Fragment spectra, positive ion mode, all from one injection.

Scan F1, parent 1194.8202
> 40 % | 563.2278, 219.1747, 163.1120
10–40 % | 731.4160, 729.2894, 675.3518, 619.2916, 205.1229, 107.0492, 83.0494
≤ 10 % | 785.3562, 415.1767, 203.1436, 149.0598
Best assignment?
[M+NH4]+ of C73H108O12, probably Antioxidant 1010, CC(C)(C)c1cc(CCC(=O)OCC(COC(=O)CCc2cc(C(C)(C)C)c(O)c(C(C)(C)C)c2)(COC(=O)CCc2cc(C(C)(C)C)c(O)c(C(C)(C)C)c2)COC(=O)CCc2cc(C(C)(C)C)c(O)c(C(C)(C)C)c2)cc(C(C)(C)C)c1O. (p = 0.85). Elutes at 398 s.
Fragment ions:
785.3562: C45H53O12+
731.4160: C44H59O9+
729.2894: C41H45O12+
675.3518: C40H51O9+
415.1767: C23H27O7+
219.1747: C15H23O+
205.1229: C13H17O2+
203.1436: C14H19O+
163.1120: C11H15O+
149.0598: C9H9O2+
107.0492: C7H7O+ hydroxybenzyl
83.0494: C5H7O+
Candidates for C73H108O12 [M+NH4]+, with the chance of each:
Antioxidant 1010, CC(C)(C)c1cc(CCC(=O)OCC(COC(=O)CCc2cc(C(C)(C)C)c(O)c(C(C)(C)C)c2)(COC(=O)CCc2cc(C(C)(C)C)c(O)c(C(C)(C)C)c2)COC(=O)CCc2cc(C(C)(C)C)c(O)c(C(C)(C)C)c2)cc(C(C)(C)C)c1O (85%)
other (15%)

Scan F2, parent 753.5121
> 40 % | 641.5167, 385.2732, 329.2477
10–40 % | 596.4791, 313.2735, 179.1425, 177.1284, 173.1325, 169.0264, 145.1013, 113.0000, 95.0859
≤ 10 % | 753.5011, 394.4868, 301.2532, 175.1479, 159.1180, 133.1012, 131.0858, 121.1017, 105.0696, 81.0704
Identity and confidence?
Fragments with one fitting formula: 173.1325 C13H17+, 145.1013 C11H13+, 133.1012 C10H13+, 131.0858 C10H11+, 121.1017 C9H13+, 105.0696 C8H9+, 95.0859 C7H11+, 81.0704 C6H9+. Elutes at 403 s.

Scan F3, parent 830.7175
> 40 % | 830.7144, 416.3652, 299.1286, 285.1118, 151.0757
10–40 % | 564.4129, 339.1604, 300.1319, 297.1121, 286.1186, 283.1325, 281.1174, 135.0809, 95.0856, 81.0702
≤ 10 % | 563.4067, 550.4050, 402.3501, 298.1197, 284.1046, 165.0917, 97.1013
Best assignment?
Fragments with one fitting formula: 165.0917 C10H13O2+, 135.0809 C9H11O+, 97.1013 C7H13+, 95.0856 C7H11+, 81.0702 C6H9+. Elutes at 404 s.

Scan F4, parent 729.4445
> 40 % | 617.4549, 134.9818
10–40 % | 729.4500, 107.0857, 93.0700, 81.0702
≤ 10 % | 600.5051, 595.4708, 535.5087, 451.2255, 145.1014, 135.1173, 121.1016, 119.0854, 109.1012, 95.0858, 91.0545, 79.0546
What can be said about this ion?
Fragments with one fitting formula: 145.1014 C11H13+, 121.1016 C9H13+, 109.1012 C8H13+, 107.0857 C8H11+, 95.0858 C7H11+, 93.0700 C7H9+, 91.0545 C7H7+, 81.0702 C6H9+, 79.0546 C6H7+. Elutes at 407 s.

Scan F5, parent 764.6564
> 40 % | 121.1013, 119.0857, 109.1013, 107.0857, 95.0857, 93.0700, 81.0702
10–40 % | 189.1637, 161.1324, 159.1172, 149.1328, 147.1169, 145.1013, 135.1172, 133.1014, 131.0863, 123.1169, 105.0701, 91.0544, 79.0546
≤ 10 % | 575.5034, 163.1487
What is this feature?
Fragments with one fitting formula: 163.1487 C12H19+, 161.1324 C12H17+, 159.1172 C12H15+, 149.1328 C11H17+, 147.1169 C11H15+, 145.1013 C11H13+, 135.1172 C10H15+, 133.1014 C10H13+, 131.0863 C10H11+, 123.1169 C9H15+, 121.1013 C9H13+, 119.0857 C9H11+, 109.1013 C8H13+, 107.0857 C8H11+, 105.0701 C8H9+, 95.0857 C7H11+, 93.0700 C7H9+, 91.0544 C7H7+, 81.0702 C6H9+, 79.0546 C6H7+. Elutes at 411 s.

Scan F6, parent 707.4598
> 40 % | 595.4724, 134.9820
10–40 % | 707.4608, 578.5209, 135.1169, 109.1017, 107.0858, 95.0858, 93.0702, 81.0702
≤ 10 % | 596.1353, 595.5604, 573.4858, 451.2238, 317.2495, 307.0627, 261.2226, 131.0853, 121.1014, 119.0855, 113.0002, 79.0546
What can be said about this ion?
Ion C38H69NaO8P+, likely [M+Na]+ of C38H69O8P; structure open. Class: Glycerophospholipids. (p = 0.90). Elutes at 412 s.
Fragment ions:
707.4608: precursor
573.4858: C35H66NaO4+ (loss of C3H3O4P)
451.2238: C22H37NaO6P+
317.2495: C21H33O2+
261.2226: C18H29O+
135.1169: C10H15+
134.9820: CH5NaO4P+
131.0853: C10H11+
121.1014: C9H13+
119.0855: C9H11+
109.1017: C8H13+
107.0858: C8H11+
95.0858: C7H11+
93.0702: C7H9+
81.0702: C6H9+
79.0546: C6H7+
Candidates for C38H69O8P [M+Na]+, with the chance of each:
CCC=CCC=CCC=CCCCCCCCC(=O)OC(COC(=O)CCCCCCCCCCCCCCC)COP(=O)(O)OC (30%)
CCC=CCC=CCC=CCCCCCCCC(=O)OCC(COP(=O)(O)OC)OC(=O)CCCCCCCCCCCCCCC (in silico) (4%)
CCCCC=CCC=CCCCCCCCC(=O)OC(COC(=O)CCCCCCCC=CCCCCCCC)COP(=O)(O)OC (3%)
other (63%)

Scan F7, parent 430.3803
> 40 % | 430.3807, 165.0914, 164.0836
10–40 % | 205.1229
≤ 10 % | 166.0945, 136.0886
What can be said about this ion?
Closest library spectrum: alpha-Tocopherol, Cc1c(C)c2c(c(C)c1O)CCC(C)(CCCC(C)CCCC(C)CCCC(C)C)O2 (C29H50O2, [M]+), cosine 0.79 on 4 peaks; too weak to name it. Elutes at 414 s.

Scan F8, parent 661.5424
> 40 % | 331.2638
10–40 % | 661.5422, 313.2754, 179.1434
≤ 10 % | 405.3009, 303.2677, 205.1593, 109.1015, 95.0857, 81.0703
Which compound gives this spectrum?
Formula candidates: C41H73O6+ (score 0.86, explains 97%). The first would be C41H72O6 as [M+H]+. Assuming C41H73O6+: fragments: 405.3009 C25H41O4+, 331.2638 C22H35O2+, 313.2754 C19H37O3+, 303.2677 C21H35O+, 205.1593 C14H21O+, 179.1434 C12H19O+, 109.1015 C8H13+, 95.0857 C7H11+, 81.0703 C6H9+. Elutes at 416 s.

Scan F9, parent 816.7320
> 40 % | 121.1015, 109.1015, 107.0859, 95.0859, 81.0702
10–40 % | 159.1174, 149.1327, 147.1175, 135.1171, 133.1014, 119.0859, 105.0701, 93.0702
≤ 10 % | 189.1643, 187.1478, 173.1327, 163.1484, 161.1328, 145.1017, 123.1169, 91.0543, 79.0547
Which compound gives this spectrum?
Fragments with one fitting formula: 173.1327 C13H17+, 163.1484 C12H19+, 161.1328 C12H17+, 159.1174 C12H15+, 149.1327 C11H17+, 147.1175 C11H15+, 145.1017 C11H13+, 135.1171 C10H15+, 133.1014 C10H13+, 123.1169 C9H15+, 121.1015 C9H13+, 119.0859 C9H11+, 109.1015 C8H13+, 107.0859 C8H11+, 105.0701 C8H9+, 95.0859 C7H11+, 93.0702 C7H9+, 91.0543 C7H7+, 81.0702 C6H9+, 79.0547 C6H7+. Elutes at 416 s.

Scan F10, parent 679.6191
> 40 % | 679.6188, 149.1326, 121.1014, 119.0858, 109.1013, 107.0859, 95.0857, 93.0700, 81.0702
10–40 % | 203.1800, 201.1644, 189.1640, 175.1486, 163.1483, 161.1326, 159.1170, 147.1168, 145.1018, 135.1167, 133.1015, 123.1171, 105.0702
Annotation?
Formula candidates: C50H79+ (score 0.73, explains 100%). The first would be C50H78 as [M+H]+. Assuming C50H79+: assigned ions: 203.1800 C15H23+, 201.1644 C15H21+, 189.1640 C14H21+, 175.1486 C13H19+, 163.1483 C12H19+, 161.1326 C12H17+, 159.1170 C12H15+, 149.1326 C11H17+, 147.1168 C11H15+, 145.1018 C11H13+, 135.1167 C10H15+, 133.1015 C10H13+, 123.1171 C9H15+, 121.1014 C9H13+, 119.0858 C9H11+, 109.1013 C8H13+, 107.0859 C8H11+, 105.0702 C8H9+, 95.0857 C7H11+, 93.0700 C7H9+, 81.0702 C6H9+. Elutes at 419 s.

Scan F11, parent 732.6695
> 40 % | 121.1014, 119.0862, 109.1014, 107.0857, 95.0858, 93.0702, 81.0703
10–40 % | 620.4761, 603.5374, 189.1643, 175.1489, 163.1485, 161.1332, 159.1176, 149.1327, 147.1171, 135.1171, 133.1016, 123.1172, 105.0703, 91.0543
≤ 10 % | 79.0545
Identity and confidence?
Tentative composition C50H86NO2+. Class: Prenol lipids. (p = 0.76). Elutes at 420 s.
Fragment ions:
603.5374: C42H69NO+•
189.1643: C14H21+
175.1489: C13H19+
163.1485: C12H19+
161.1332: C12H17+
159.1176: C12H15+
149.1327: C11H17+
147.1171: C11H15+
135.1171: C10H15+
133.1016: C10H13+
123.1172: C9H15+
121.1014: C9H13+
119.0862: C9H11+
109.1014: C8H13+
107.0857: C8H11+
105.0703: C8H9+
95.0858: C7H11+
93.0702: C7H9+
91.0543: C7H7+
81.0703: C6H9+
79.0545: C6H7+

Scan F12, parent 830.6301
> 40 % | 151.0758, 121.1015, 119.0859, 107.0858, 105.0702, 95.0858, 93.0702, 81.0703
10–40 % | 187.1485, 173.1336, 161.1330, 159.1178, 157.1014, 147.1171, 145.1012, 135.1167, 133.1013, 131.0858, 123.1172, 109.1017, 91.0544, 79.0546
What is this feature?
Fragments with one fitting formula: 173.1336 C13H17+, 161.1330 C12H17+, 159.1178 C12H15+, 157.1014 C12H13+, 147.1171 C11H15+, 145.1012 C11H13+, 135.1167 C10H15+, 133.1013 C10H13+, 131.0858 C10H11+, 123.1172 C9H15+, 121.1015 C9H13+, 119.0859 C9H11+, 109.1017 C8H13+, 107.0858 C8H11+, 105.0702 C8H9+, 95.0858 C7H11+, 93.0702 C7H9+, 91.0544 C7H7+, 81.0703 C6H9+, 79.0546 C6H7+. Elutes at 423 s.

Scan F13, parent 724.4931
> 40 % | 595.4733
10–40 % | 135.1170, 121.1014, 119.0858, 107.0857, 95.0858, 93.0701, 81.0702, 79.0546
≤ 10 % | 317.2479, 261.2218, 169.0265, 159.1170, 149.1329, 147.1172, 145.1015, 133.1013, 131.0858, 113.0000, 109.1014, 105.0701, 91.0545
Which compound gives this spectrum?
Tentative composition C40H71NO8P+. (p = 0.86). Elutes at 424 s.
Fragment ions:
317.2479: C21H33O2+
261.2218: C18H29O+
169.0265: C4H10O5P+
159.1170: C12H15+
149.1329: C11H17+
147.1172: C11H15+
145.1015: C11H13+
135.1170: C10H15+
133.1013: C10H13+
131.0858: C10H11+
121.1014: C9H13+
119.0858: C9H11+
113.0000: CH6O4P+
109.1014: C8H13+
107.0857: C8H11+
105.0701: C8H9+
95.0858: C7H11+
93.0701: C7H9+
91.0545: C7H7+
81.0702: C6H9+
79.0546: C6H7+

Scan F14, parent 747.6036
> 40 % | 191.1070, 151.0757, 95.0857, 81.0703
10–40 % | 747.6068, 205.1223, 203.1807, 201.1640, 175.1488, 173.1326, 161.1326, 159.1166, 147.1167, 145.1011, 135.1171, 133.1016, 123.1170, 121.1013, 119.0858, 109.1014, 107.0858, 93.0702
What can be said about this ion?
Fragments with one fitting formula: 173.1326 C13H17+, 161.1326 C12H17+, 159.1166 C12H15+, 147.1167 C11H15+, 145.1011 C11H13+, 135.1171 C10H15+, 133.1016 C10H13+, 123.1170 C9H15+, 121.1013 C9H13+, 119.0858 C9H11+, 109.1014 C8H13+, 107.0858 C8H11+, 95.0857 C7H11+, 93.0702 C7H9+, 81.0703 C6H9+. Formula candidates: C41H84N2O7P+ (score 0.43, explains 100%). Elutes at 425 s.

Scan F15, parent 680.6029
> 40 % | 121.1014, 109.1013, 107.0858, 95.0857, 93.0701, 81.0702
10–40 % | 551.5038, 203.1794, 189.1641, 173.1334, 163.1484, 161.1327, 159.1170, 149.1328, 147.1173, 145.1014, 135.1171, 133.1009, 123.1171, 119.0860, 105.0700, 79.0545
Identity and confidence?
Ion C45H78NO3+, likely [M+NH4]+ of C45H74O3; structure open. (p = 0.74). Elutes at 427 s.
Fragment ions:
203.1794: C15H23+
189.1641: C14H21+
173.1334: C13H17+
163.1484: C12H19+
161.1327: C12H17+
159.1170: C12H15+
149.1328: C11H17+
147.1173: C11H15+
145.1014: C11H13+
135.1171: C10H15+
133.1009: C10H13+
123.1171: C9H15+
121.1014: C9H13+
119.0860: C9H11+
109.1013: C8H13+
107.0858: C8H11+
105.0700: C8H9+
95.0857: C7H11+
93.0701: C7H9+
81.0702: C6H9+
79.0545: C6H7+

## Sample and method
Organism: Cucumis melo (melon)
Instrument: Q Exactive
Study design: Melon leaves were inoculated with Pseudomonas chlororaphis, Bacbacillus subtilis, a triple mutant, or combinations, to see how bacterization changes the leaf metabolome. Untreated leaves serve as controls, sampled 5 days after treatment.
Time: 5 days
Treatment: co-inoculation Pseudomonas chlororaphis 1606 + Bacillus subtilis 3610
Material: leaves
Study: bacterized leaves
Repository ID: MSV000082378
